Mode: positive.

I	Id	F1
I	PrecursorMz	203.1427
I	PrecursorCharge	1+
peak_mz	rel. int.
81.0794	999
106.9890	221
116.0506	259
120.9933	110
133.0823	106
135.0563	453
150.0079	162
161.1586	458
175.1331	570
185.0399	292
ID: The ion is C14H19O+. This scan alone may not settle the call. Much of the strong signal is not assigned to this ion. Eluted at 601 s.

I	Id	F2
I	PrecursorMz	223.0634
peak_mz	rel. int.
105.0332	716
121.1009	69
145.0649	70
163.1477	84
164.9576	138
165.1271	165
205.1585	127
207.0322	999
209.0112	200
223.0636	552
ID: No confident match or formula. Eluted at 413 s.

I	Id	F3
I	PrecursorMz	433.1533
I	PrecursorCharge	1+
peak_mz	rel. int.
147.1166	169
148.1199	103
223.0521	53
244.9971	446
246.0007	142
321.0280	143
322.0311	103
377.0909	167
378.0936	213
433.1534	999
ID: Neutral losses: C4H8 to 377.0909. Fragments with one fitting formula: 147.1166 C11H15+. Eluted at 573 s.

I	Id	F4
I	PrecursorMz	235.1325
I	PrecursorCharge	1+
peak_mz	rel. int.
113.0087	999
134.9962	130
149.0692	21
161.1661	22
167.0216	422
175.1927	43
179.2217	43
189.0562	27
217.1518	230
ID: Tentative composition C14H19O3+. This scan alone may not settle the call. Much of the strong signal is not assigned to this ion. Eluted at 437 s.

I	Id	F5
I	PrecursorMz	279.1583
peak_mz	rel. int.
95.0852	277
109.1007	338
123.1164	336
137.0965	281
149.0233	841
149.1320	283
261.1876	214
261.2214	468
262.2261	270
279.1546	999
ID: Ion C16H23O4+, likely [M+H]+ of C16H22O4; structure open. (p = 0.75). Eluted at 480 s.
Peak formulas, by exact mass: 149.1320 C11H17+; 149.0233 C8H5O3+; 137.0965 C9H13O+; 123.1164 C9H15+; 109.1007 C8H13+; 95.0852 C7H11+

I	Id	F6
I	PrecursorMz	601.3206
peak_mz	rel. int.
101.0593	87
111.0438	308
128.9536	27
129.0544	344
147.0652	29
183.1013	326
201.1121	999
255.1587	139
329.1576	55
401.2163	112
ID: [M+H]+ of C30H48O12, probably (AA-BD)3 cyclic, O=C1CCCCC(=O)OCCCCOC(=O)CCCCC(=O)OCCCCOC(=O)CCCCC(=O)OCCCCO1. (p = 0.81). Eluted at 563 s.
Structure candidates for C30H48O12 [M+H]+, most likely first: (AA-BD)3 cyclic, O=C1CCCCC(=O)OCCCCOC(=O)CCCCC(=O)OCCCCOC(=O)CCCCC(=O)OCCCCO1 81%; other 19%
Peak formulas, by exact mass: 401.2163 C20H33O8+; 255.1587 C14H23O4+; 201.1121 C10H17O4+; 183.1013 C10H15O3+; 129.0544 C6H9O3+; 111.0438 C6H7O2+; 101.0593 C5H9O2+

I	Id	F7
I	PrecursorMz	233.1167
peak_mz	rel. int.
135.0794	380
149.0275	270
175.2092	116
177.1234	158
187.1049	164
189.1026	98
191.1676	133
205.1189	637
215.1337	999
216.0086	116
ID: Tentative composition C14H17O3+. Much of the strong signal is not assigned to this ion. Eluted at 507 s.

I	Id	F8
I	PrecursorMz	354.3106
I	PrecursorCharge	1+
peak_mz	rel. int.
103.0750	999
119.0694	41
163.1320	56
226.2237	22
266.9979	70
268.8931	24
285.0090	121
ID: Likely siloxane background ion. This scan alone may not settle the call. (p = 0.93). Eluted at 590 s.

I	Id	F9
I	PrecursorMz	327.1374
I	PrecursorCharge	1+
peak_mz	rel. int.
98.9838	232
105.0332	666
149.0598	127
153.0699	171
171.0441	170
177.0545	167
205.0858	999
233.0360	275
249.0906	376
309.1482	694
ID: Neutral losses: C6H6 to 249.0906. Fragments with one fitting formula: 153.0699 C12H9+. Eluted at 618 s.

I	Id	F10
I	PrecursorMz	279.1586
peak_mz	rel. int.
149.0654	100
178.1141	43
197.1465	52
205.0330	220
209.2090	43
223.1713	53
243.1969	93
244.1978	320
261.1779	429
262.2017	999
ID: The ion is C16H23O4+. This scan alone may not settle the call. Much of the strong signal is not assigned to this ion. Eluted at 612 s.

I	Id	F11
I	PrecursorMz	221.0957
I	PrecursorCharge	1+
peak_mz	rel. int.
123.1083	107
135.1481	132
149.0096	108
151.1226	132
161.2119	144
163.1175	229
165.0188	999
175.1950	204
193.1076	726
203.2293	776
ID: The ion is C16H13O+. This scan alone may not settle the call. Much of the strong signal is not assigned to this ion. Eluted at 608 s.

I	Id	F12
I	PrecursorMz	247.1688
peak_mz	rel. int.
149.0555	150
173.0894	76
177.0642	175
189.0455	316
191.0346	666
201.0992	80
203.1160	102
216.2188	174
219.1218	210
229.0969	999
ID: The ion is C16H23O2+. This scan alone may not settle the call. Much of the strong signal is not assigned to this ion. Eluted at 594 s.

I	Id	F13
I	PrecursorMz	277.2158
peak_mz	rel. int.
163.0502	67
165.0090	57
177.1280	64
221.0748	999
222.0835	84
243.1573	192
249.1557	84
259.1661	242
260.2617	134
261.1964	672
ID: Tentative composition C18H29O2+. This scan alone may not settle the call. Much of the strong signal is not assigned to this ion. Eluted at 648 s.

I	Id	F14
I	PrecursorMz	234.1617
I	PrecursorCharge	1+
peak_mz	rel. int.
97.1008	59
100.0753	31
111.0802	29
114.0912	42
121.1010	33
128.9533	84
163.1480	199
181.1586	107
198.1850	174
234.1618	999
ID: Tentative composition C12H25ClNO+. This scan alone may not settle the call. (p = 0.73). Eluted at 616 s.
Peak formulas, by exact mass: 234.1618 precursor; 198.1850 C12H24NO+ (HCl lost); 121.1010 C9H13+; 114.0912 C6H12NO+; 111.0802 C7H11O+; 100.0753 C5H10NO+; 97.1008 C7H13+

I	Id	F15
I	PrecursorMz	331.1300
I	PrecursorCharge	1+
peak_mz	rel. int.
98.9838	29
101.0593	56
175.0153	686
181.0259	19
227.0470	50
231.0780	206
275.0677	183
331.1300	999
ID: Tentative composition C15H24O6P+. (p = 0.50). Eluted at 554 s.
Structure candidates for C15H23O6P [M+H]+, most likely first: CCCCOP(=O)(OCC1(CO)COC1)Oc1ccccc1 (in silico) 15%; other 85%
Peak formulas, by exact mass: 331.1300 precursor; 275.0677 C11H16O6P+ (C4H8 lost); 231.0780 C10H16O4P+; 227.0470 C10H12O4P+; 175.0153 C6H8O4P+; 101.0593 C5H9O2+; 98.9838 H4O4P+

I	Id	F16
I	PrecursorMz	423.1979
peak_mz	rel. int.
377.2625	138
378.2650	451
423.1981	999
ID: Tentative composition C20H32NaO8+. Another ion of the same compound would help confirm this. Eluted at 430 s.

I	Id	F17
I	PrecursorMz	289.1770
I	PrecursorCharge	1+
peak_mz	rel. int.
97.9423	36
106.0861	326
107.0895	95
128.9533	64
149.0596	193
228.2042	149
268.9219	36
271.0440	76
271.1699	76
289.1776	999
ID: Fragments with one fitting formula: 106.0861 C4H12NO2+. Eluted at 575 s.

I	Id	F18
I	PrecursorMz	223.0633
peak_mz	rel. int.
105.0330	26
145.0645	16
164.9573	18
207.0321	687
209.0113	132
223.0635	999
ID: Likely siloxane background ion. (p = 0.95). Eluted at 658 s.

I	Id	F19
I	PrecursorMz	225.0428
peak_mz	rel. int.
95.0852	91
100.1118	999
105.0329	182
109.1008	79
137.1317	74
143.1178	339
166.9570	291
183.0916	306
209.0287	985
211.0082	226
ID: No annotation. Eluted at 487 s.

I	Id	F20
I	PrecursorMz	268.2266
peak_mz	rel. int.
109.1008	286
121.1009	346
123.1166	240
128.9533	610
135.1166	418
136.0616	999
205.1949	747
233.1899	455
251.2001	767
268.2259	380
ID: The ion is C16H30NO2+. (p = 0.99). Eluted at 627 s.
Peak formulas, by exact mass: 268.2259 precursor; 251.2001 C16H27O2+ (NH3 lost); 233.1899 C16H25O+ (H2O + NH3 lost); 205.1949 C15H25+ (CH5NO2 lost); 135.1166 C10H15+; 123.1166 C9H15+; 121.1009 C9H13+; 109.1008 C8H13+

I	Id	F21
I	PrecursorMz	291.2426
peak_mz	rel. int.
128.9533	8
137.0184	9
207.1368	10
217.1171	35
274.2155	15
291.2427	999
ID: Tentative composition C18H31N2O+. This scan alone may not settle the call. Eluted at 626 s.

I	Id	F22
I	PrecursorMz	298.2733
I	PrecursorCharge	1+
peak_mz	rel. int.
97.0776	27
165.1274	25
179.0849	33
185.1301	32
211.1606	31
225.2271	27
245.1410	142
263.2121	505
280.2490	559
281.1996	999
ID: Tentative composition C18H36NO2+. This scan alone may not settle the call. Much of the strong signal is not assigned to this ion. Eluted at 600 s.

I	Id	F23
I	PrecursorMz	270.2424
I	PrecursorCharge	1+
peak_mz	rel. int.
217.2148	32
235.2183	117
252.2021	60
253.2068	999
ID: The ion is C16H32NO2+. Much of the strong signal is not assigned to this ion. Eluted at 583 s.

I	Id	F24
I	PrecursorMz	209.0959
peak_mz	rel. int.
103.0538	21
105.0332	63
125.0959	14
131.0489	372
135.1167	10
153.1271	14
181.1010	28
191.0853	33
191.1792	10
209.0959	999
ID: [M+H]+ of C15H12O, probably Chalcone, O=C(C=Cc1ccccc1)c1ccccc1. (p = 0.88). Eluted at 655 s.
Structure candidates for C15H12O [M+H]+, most likely first: Chalcone, O=C(C=Cc1ccccc1)c1ccccc1 88%; other 12%
Peak formulas, by exact mass: 209.0959 precursor; 191.0853 C15H11+ (H2O lost); 181.1010 C14H13+ (CO lost); 131.0489 C9H7O+ (C6H6 lost); 105.0332 C7H5O+ benzoyl; 103.0538 C8H7+ (piece *C=Cc1ccccc1)

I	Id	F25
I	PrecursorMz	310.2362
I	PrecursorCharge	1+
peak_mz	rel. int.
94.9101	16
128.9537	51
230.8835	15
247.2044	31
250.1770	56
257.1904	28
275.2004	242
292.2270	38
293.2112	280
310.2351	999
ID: Tentative formulas, best first: C18H32NO3+ (55% of fragment height). Assuming C18H32NO3+: fragments: 293.2112 C18H29O3+, 292.2270 C18H30NO2+, 275.2004 C18H27O2+, 257.1904 C18H25O+, 247.2044 C17H27O+. Neutral losses: NH3 to 293.2112, H2O to 292.2270, H2O + NH3 to 275.2004. Eluted at 410 s.

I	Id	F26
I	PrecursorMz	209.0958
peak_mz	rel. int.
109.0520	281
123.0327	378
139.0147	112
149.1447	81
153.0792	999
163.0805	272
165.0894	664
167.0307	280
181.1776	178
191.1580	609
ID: Tentative composition C15H13O+. This scan alone may not settle the call. Much of the strong signal is not assigned to this ion. Eluted at 566 s.

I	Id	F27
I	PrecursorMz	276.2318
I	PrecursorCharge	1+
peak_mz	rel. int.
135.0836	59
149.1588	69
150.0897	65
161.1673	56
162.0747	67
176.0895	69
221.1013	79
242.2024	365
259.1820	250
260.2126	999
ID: Tentative composition C18H30NO+. (p = 0.55). Eluted at 558 s.
Peak formulas, by exact mass: 260.2126 C18H28O+•; 242.2024 C18H26+•

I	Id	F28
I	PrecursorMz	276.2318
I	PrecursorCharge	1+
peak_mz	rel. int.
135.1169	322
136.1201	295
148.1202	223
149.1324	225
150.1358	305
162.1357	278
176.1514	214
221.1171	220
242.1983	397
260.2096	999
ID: The ion is C18H30NO+. This scan alone may not settle the call. Much of the strong signal is not assigned to this ion. Eluted at 557 s.

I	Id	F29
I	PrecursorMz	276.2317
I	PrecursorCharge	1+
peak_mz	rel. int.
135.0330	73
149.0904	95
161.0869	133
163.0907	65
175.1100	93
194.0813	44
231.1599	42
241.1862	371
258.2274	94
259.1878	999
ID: The ion is C18H30NO+. This scan alone may not settle the call. Much of the strong signal is not assigned to this ion. Eluted at 561 s.

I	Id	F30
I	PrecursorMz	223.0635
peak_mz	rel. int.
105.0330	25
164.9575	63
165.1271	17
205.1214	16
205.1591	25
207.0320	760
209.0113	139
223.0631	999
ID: Likely siloxane background ion. (p = 0.95). Eluted at 479 s.

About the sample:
Species: Homo sapiens
Instrument: LTQ Orbitrap Velos
Study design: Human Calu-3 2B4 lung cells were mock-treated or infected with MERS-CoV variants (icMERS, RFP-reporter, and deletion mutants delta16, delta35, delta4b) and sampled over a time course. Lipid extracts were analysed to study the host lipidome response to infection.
Method: lipidomics, positive mode
Treatment: MERS-CoV delta35 mutant infection
Material: Calu-3 2B4 cells
Time: 3 hours
Title: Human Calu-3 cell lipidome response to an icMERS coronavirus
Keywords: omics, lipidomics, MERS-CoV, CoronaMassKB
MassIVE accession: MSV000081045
